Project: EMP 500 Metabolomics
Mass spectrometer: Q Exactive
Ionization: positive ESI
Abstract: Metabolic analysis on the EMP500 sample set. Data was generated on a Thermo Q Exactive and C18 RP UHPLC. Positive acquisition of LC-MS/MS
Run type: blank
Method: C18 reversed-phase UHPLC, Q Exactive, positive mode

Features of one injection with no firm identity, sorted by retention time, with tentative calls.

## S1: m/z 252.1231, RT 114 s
MAJOR, > 50 %: [252.1232 [precursor], 224.0921 [C11H14NO4+ loss of C2H4], 196.0606 [C9H10NO4+ loss of C4H8]]
MINOR, ≤ 10 %: [225.0957, 197.0625, 98.9846, 82.9451, 80.9480]
Call: Likely CCOC(=O)c1cc(C(=O)OCC)c(C)nc1C (C13H17NO4, [M+H]+). Likely class: Pyridines and derivatives. Estimated probability 0.73.
Candidates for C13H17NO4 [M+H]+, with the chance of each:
CCOC(=O)c1cc(C(=O)OCC)c(C)nc1C: 0.73
diethyl 2-ethylpyridine-3,5-dicarboxylate, CCOC(=O)c1cnc(CC)c(C(=O)OCC)c1: 0.08
none of these: 0.19

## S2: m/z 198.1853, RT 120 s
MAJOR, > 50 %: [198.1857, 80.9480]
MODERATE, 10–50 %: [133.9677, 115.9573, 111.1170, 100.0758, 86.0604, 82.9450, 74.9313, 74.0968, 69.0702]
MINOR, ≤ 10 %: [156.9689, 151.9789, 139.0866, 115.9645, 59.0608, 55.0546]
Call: Likely formula C12H23NO ([M+H]+, ion C12H24NO+).

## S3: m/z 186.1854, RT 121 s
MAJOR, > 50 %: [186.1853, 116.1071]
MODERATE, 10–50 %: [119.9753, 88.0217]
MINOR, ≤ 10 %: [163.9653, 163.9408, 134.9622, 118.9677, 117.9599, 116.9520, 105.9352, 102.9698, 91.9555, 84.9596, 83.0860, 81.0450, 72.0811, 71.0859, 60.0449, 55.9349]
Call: Likely formula C11H23NO ([M+H]+, ion C11H24NO+).
